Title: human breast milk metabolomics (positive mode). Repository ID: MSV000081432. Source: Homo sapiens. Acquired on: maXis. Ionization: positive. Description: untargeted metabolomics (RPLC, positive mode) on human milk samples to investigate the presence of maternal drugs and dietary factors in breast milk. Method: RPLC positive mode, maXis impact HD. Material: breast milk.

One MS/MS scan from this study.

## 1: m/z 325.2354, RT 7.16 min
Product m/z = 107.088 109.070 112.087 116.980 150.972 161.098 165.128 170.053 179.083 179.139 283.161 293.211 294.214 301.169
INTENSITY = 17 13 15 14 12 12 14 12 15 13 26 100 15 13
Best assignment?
Best ion formula, uncertain: C19H33O4+. This scan alone may not settle the call. Some main peaks are unassigned, so the spectrum may be mixed.
